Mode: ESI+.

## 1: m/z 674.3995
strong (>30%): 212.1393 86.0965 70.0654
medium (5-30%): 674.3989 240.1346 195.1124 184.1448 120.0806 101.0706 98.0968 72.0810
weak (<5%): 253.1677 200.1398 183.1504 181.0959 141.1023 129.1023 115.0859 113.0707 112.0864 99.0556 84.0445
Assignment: By mass alone: 120.0806 C8H10N+, 101.0706 C4H9N2O+, 98.0968 C6H12N+, 86.0965 C5H12N+, 72.0810 C4H10N+, 70.0654 C4H8N+. Possible markers: 120.0806 (phenylalanine immonium), 86.0965 (leucine or isoleucine immonium), 70.0654 (proline immonium). tR 4.6 min.

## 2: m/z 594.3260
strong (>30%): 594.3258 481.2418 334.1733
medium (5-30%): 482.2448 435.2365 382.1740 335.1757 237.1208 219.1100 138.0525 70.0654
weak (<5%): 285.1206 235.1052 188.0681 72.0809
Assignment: [M+Na]+ of C30H45N5O6; a weak lead is CC(C)CC(NC(=O)C(Cc1ccccc1)NC(=O)C1CCCN1C(=O)C1CCCN1C(=O)C(N)C(C)C)C(=O)O or something close to it. Class: Polypeptides. (p = 0.52). tR 4.6 min.
Peaks: 70.0654 = C4H8N+ | 72.0809 = C4H10N+ | 138.0525 = C5H9NNaO2+ | 219.1100 = C10H16N2NaO2+ | 235.1052 = C10H16N2NaO3+ | 237.1208 = C10H18N2NaO3+ | 382.1740 = C19H25N3NaO4+ | 435.2365 = C23H32N4NaO3+ | 481.2418 = C24H34N4NaO5+ | 594.3258 = C30H45N5NaO6+ precursor
Chance of each structure for C30H45N5O6 [M+Na]+: CC(C)CC(NC(=O)C(Cc1ccccc1)NC(=O)C1CCCN1C(=O)C1CCCN1C(=O)C(N)C(C)C)C(=O)O: 0.37 | CCC(C)C(NC(=O)C(Cc1ccccc1)NC(=O)C1CCCN1C(=O)C1CCCN1C(=O)C(N)C(C)C)C(=O)O (in silico): 0.07 | none of these: 0.56

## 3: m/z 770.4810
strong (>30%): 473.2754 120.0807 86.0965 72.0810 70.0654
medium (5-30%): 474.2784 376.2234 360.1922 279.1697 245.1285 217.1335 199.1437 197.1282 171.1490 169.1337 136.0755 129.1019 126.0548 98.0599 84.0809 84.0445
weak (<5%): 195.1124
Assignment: C40H64N7O8+; most likely C40H63N7O8 as [M+H]+. No structure assigned. Class: Polypeptides. (p = 0.84). tR 5.0 min.
Peaks: 70.0654 = C4H8N+ | 72.0810 = C4H10N+ | 84.0445 = C4H6NO+ | 84.0809 = C5H10N+ | 86.0965 = C5H12N+ | 98.0599 = C5H8NO+ | 120.0807 = C8H10N+ | 126.0548 = C6H8NO2+ | 129.1019 = C6H13N2O+ | 136.0755 = C8H10NO+ | 169.1337 = C9H17N2O+ | 171.1490 = C9H19N2O+ | 195.1124 = C10H15N2O2+ | 197.1282 = C10H17N2O2+ | 199.1437 = C10H19N2O2+ | 217.1335 = C13H17N2O+ | 245.1285 = C14H17N2O2+ | 279.1697 = C15H23N2O3+ | 473.2754 = C25H37N4O5+
Chance of each structure for C40H63N7O8 [M+H]+: CC(C)CC(NC(=O)C(Cc1ccccc1)NC(=O)C1CCCN1C(=O)C1CCCN1C(=O)C(NC(=O)C(NC(=O)C(N)C(C)C)C(C)C)C(C)C)C(=O)O (in silico): 0.13 | CCC(C)C(NC(=O)C(Cc1ccccc1)NC(=O)C1CCCN1C(=O)C1CCCN1C(=O)C(NC(=O)C(NC(=O)C(N)C(C)C)C(C)C)C(C)C)C(=O)O (in silico): 0.03 | none of these: 0.84

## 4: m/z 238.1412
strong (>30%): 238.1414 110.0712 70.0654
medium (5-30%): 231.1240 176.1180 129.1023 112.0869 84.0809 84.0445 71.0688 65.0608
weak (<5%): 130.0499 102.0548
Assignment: By mass alone: 129.1023 C6H13N2O+, 84.0809 C5H10N+, 84.0445 C4H6NO+, 70.0654 C4H8N+. Possible markers: 84.0809 (lysine or pipecolate immonium), 84.0445 (glutamate or glutamine fragment), 70.0654 (proline immonium). tR 4.8 min.

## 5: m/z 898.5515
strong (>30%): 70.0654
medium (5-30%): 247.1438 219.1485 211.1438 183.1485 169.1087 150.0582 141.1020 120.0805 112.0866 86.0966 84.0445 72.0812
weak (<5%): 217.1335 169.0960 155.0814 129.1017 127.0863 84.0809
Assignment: Composition C44H72N11O9+; not identified further. Class: Polypeptides. A better scan would help confirm this. (p = 0.92). tR 4.6 min.
Peaks: 70.0654 = C4H8N+ | 72.0812 = C4H10N+ | 84.0445 = C4H6NO+ | 86.0966 = C5H12N+ | 112.0866 = C5H10N3+ | 120.0805 = C8H10N+ | 141.1020 = C7H13N2O+ | 169.1087 = C7H13N4O+ | 183.1485 = C10H19N2O+ | 211.1438 = C11H19N2O2+ | 217.1335 = C13H17N2O+ | 219.1485 = C13H19N2O+ | 247.1438 = C14H19N2O2+

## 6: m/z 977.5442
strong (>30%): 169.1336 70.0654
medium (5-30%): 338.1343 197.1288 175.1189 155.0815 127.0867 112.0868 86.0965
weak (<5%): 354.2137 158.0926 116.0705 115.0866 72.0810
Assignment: Tentative composition C44H73N12O13+. (p = 0.56). tR 4.1 min.
Peaks: 70.0654 = C4H8N+ | 86.0965 = C5H12N+ | 112.0868 = C5H10N3+ | 116.0705 = C5H10NO2+ | 127.0867 = C6H11N2O+ | 155.0815 = C7H11N2O2+ | 158.0926 = C6H12N3O2+ | 169.1336 = C9H17N2O+ | 175.1189 = C6H15N4O2+ | 197.1288 = C10H17N2O2+ | 338.1343 = C15H20N3O6+

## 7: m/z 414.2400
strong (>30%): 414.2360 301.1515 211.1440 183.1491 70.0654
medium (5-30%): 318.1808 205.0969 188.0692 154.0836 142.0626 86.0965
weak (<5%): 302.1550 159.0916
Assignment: By mass alone: 86.0965 C5H12N+, 70.0654 C4H8N+. Possible markers: 70.0654 (proline immonium). tR 4.6 min.

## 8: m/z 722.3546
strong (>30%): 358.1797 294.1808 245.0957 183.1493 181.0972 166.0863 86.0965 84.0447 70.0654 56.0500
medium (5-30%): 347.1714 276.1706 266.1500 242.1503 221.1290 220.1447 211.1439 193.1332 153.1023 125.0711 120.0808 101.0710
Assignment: By mass alone: 153.1023 C8H13N2O+, 125.0711 C6H9N2O+, 120.0808 C8H10N+, 101.0710 C4H9N2O+, 86.0965 C5H12N+, 84.0447 C4H6NO+, 70.0654 C4H8N+, 56.0500 C3H6N+. Possible markers: 120.0808 (phenylalanine immonium), 86.0965 (leucine or isoleucine immonium), 84.0447 (glutamate or glutamine fragment). tR 4.1 min.

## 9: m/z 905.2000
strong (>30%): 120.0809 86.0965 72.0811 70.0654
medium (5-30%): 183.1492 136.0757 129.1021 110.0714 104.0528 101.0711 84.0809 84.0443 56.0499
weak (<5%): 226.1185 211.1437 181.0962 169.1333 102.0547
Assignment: By mass alone: 136.0757 C8H10NO+, 129.1021 C6H13N2O+, 120.0809 C8H10N+, 110.0714 C5H8N3+, 101.0711 C4H9N2O+, 86.0965 C5H12N+, 84.0809 C5H10N+, 84.0443 C4H6NO+, 72.0811 C4H10N+, 70.0654 C4H8N+, 56.0499 C3H6N+. Possible markers: 136.0757 (tyrosine immonium), 120.0809 (phenylalanine immonium), 110.0714 (histidine immonium). tR 5.4 min.

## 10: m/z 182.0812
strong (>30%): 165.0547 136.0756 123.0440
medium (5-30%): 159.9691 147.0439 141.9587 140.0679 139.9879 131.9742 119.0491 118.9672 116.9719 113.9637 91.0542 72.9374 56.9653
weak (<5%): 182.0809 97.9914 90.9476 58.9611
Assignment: Tentative composition C9H12NO3+. The call may need more than this one scan. (p = 0.75). tR 5.2 min.
Peaks: 91.0542 = C7H7+ (C2H5NO3 lost) | 119.0491 = C8H7O+ (CH5NO2 lost) | 123.0440 = C7H7O2+ (C2H5NO lost) | 136.0756 = C8H10NO+ (CH2O2 lost) | 147.0439 = C9H7O2+ (H2O + NH3 lost) | 165.0547 = C9H9O3+ (NH3 lost) | 182.0809 = C9H12NO3+ precursor

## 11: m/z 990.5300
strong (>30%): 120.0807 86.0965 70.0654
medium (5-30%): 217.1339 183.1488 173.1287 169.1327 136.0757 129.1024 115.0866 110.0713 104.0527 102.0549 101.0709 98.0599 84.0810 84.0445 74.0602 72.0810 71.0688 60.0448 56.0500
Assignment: By mass alone: 173.1287 C8H17N2O2+, 136.0757 C8H10NO+, 129.1024 C6H13N2O+, 120.0807 C8H10N+, 115.0866 C5H11N2O+, 110.0713 C5H8N3+, 102.0549 C4H8NO2+, 101.0709 C4H9N2O+, 98.0599 C5H8NO+, 86.0965 C5H12N+, 84.0810 C5H10N+, 84.0445 C4H6NO+, 74.0602 C3H8NO+, 72.0810 C4H10N+, 70.0654 C4H8N+, 60.0448 C2H6NO+, 56.0500 C3H6N+. Possible markers: 120.0807 (phenylalanine immonium), 110.0713 (histidine immonium), 86.0965 (leucine or isoleucine immonium). tR 5.5 min.

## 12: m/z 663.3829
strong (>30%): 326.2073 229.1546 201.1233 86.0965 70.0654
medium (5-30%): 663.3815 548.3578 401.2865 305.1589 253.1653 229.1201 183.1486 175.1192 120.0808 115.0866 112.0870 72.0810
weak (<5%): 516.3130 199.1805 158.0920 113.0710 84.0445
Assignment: By mass alone: 120.0808 C8H10N+, 115.0866 C5H11N2O+, 112.0870 C5H10N3+, 86.0965 C5H12N+, 72.0810 C4H10N+, 70.0654 C4H8N+. Possible markers: 86.0965 (leucine or isoleucine immonium), 70.0654 (proline immonium). tR 4.5 min.

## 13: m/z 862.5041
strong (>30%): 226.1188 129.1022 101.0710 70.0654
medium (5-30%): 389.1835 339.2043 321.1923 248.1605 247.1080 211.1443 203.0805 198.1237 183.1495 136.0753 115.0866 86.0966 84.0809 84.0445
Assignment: By mass alone: 129.1022 C6H13N2O+, 115.0866 C5H11N2O+, 101.0710 C4H9N2O+, 86.0966 C5H12N+, 84.0809 C5H10N+, 84.0445 C4H6NO+, 70.0654 C4H8N+. Possible markers: 86.0966 (leucine or isoleucine immonium), 84.0809 (lysine or pipecolate immonium), 84.0445 (glutamate or glutamine fragment). tR 3.9 min.

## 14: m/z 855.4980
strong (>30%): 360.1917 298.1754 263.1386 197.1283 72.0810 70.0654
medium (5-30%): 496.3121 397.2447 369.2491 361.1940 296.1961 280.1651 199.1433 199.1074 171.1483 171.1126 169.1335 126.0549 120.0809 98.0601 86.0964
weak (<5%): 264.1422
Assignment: [M+H]+ of C43H66N8O10; a weak lead is CC(C)C(NC(=O)C(NC(=O)C1CCCN1C(=O)C(N)C(C)O)C(C)C)C(=O)NC(C(=O)N1CCCC1C(=O)N1CCCC1C(=O)NC(Cc1ccccc1)C(=O)O)C(C)C or something close to it. (p = 0.51). tR 4.7 min.
Peaks: 70.0654 = C4H8N+ | 72.0810 = C4H10N+ | 86.0964 = C5H12N+ | 98.0601 = C5H8NO+ | 120.0809 = C8H10N+ | 126.0549 = C6H8NO2+ | 169.1335 = C9H17N2O+ | 171.1126 = C8H15N2O2+ | 171.1483 = C9H19N2O+ | 197.1283 = C10H17N2O2+ | 199.1074 = C9H15N2O3+ | 199.1433 = C10H19N2O2+ | 263.1386 = C14H19N2O3+ | 280.1651 = C14H22N3O3+ | 296.1961 = C15H26N3O3+ | 298.1754 = C14H24N3O4+
Chance of each structure for C43H66N8O10 [M+H]+: CC(C)C(NC(=O)C(NC(=O)C1CCCN1C(=O)C(N)C(C)O)C(C)C)C(=O)NC(C(=O)N1CCCC1C(=O)N1CCCC1C(=O)NC(Cc1ccccc1)C(=O)O)C(C)C: 0.51 | none of these: 0.49

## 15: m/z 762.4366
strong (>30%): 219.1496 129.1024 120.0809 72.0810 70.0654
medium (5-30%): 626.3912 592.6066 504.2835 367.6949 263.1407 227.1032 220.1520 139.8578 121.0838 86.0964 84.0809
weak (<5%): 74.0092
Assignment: [M+Na]+ of C35H61N7O10; a weak lead is CCC(C)C(NC(=O)C1CCCN1C(=O)C(N)C(C)C)C(=O)NC(C(=O)N1CCCC1C(=O)NC(C(=O)NC(CC(C)C)C(=O)O)C(C)O)C(C)O or something close to it. Another ion of the same compound would help confirm this. (p = 0.51). tR 4.3 min.
Peaks: 70.0654 = C4H8N+ | 72.0810 = C4H10N+ | 84.0809 = C5H10N+ | 86.0964 = C5H12N+ | 120.0809 = C8H10N+ | 129.1024 = C6H13N2O+ | 219.1496 = C13H19N2O+ | 263.1407 = C17H20NaO+

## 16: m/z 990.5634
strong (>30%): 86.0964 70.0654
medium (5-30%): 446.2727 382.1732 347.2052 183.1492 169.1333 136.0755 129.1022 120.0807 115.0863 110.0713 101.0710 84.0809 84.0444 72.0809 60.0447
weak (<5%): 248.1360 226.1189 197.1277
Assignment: C49H77N9NaO11+; most likely C49H77N9O11 as [M+Na]+. No structure assigned. Another ion of the same compound would help confirm this. (p = 0.89). tR 5.0 min.
Peaks: 60.0447 = C2H6NO+ | 70.0654 = C4H8N+ | 72.0809 = C4H10N+ | 84.0444 = C4H6NO+ | 84.0809 = C5H10N+ | 86.0964 = C5H12N+ | 101.0710 = C4H9N2O+ | 110.0713 = C5H8N3+ | 115.0863 = C5H11N2O+ | 120.0807 = C8H10N+ | 129.1022 = C6H13N2O+ | 136.0755 = C8H10NO+ | 169.1333 = C9H17N2O+ | 183.1492 = C10H19N2O+

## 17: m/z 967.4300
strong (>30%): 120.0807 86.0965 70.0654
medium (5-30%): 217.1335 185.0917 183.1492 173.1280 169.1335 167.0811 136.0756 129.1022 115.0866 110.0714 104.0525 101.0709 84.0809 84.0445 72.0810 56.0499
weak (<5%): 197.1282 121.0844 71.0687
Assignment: By mass alone: 169.1335 C9H17N2O+, 136.0756 C8H10NO+, 129.1022 C6H13N2O+, 120.0807 C8H10N+, 115.0866 C5H11N2O+, 110.0714 C5H8N3+, 101.0709 C4H9N2O+, 86.0965 C5H12N+, 84.0809 C5H10N+, 84.0445 C4H6NO+, 72.0810 C4H10N+, 70.0654 C4H8N+, 56.0499 C3H6N+. Possible markers: 120.0807 (phenylalanine immonium), 86.0965 (leucine or isoleucine immonium), 84.0445 (glutamate or glutamine fragment). tR 5.6 min.

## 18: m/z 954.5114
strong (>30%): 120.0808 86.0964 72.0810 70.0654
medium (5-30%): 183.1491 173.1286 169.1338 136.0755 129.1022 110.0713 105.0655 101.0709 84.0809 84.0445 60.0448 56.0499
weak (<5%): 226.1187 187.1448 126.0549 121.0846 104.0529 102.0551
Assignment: By mass alone: 173.1286 C8H17N2O2+, 169.1338 C9H17N2O+, 136.0755 C8H10NO+, 129.1022 C6H13N2O+, 120.0808 C8H10N+, 110.0713 C5H8N3+, 105.0655 C3H9N2O2+, 101.0709 C4H9N2O+, 86.0964 C5H12N+, 84.0809 C5H10N+, 84.0445 C4H6NO+, 72.0810 C4H10N+, 70.0654 C4H8N+, 60.0448 C2H6NO+, 56.0499 C3H6N+. Possible markers: 136.0755 (tyrosine immonium), 120.0808 (phenylalanine immonium), 86.0964 (leucine or isoleucine immonium). tR 5.2 min.

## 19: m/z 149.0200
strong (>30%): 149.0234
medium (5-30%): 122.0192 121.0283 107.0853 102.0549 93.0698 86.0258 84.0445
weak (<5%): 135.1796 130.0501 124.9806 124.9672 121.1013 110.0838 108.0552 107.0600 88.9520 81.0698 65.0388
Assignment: By mass alone: 65.0388 C5H5+. tR 5.7 min.

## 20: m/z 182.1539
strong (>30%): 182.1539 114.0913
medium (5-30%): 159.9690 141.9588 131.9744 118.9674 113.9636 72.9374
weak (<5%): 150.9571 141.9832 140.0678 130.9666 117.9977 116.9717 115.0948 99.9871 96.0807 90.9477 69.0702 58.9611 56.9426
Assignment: Tentative composition C11H20NO+. tR 5.4 min.

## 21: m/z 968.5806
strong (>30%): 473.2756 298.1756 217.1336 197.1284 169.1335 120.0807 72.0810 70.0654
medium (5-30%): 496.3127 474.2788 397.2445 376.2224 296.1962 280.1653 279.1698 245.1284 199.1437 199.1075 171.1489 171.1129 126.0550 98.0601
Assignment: [M+H]+ of C49H77N9O11; a weak lead is CC(C)CC(NC(=O)C(Cc1ccccc1)NC(=O)C1CCCN1C(=O)C1CCCN1C(=O)C(NC(=O)C(NC(=O)C(NC(=O)C1CCCN1C(=O)C(N)C(C)O)C(C)C)C(C)C)C(C)C)C(=O)O or something close to it. Class: Polypeptides. (p = 0.51). tR 5.0 min.
Peaks: 70.0654 = C4H8N+ | 72.0810 = C4H10N+ | 98.0601 = C5H8NO+ | 120.0807 = C8H10N+ | 126.0550 = C6H8NO2+ | 169.1335 = C9H17N2O+ | 171.1129 = C8H15N2O2+ | 171.1489 = C9H19N2O+ | 197.1284 = C10H17N2O2+ | 199.1075 = C9H15N2O3+ | 199.1437 = C10H19N2O2+ | 217.1336 = C13H17N2O+ | 245.1284 = C14H17N2O2+ | 279.1698 = C15H23N2O3+ | 280.1653 = C14H22N3O3+ | 296.1962 = C15H26N3O3+ | 298.1756 = C14H24N3O4+ | 376.2224 = C20H30N3O4+
Chance of each structure for C49H77N9O11 [M+H]+: CC(C)CC(NC(=O)C(Cc1ccccc1)NC(=O)C1CCCN1C(=O)C1CCCN1C(=O)C(NC(=O)C(NC(=O)C(NC(=O)C1CCCN1C(=O)C(N)C(C)O)C(C)C)C(C)C)C(C)C)C(=O)O: 0.29 | none of these: 0.71

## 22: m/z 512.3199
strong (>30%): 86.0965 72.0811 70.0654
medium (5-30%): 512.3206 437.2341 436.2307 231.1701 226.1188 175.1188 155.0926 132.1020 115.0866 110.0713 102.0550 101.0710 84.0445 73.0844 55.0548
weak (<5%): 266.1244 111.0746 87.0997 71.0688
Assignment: By mass alone: 155.0926 C6H11N4O+, 132.1020 C6H14NO2+, 115.0866 C5H11N2O+, 110.0713 C5H8N3+, 102.0550 C4H8NO2+, 101.0710 C4H9N2O+, 86.0965 C5H12N+, 84.0445 C4H6NO+, 72.0811 C4H10N+, 70.0654 C4H8N+, 55.0548 C4H7+. Possible markers: 110.0713 (histidine immonium), 86.0965 (leucine or isoleucine immonium), 84.0445 (glutamate or glutamine fragment). tR 4.0 min.

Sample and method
Source given for the study: food fermentation metagenome
Mass spectrometer: Q Exactive
Preparation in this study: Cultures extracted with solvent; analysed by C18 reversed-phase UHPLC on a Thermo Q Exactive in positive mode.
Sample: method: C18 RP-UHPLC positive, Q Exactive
Study: cheese cultures - Jan 2018
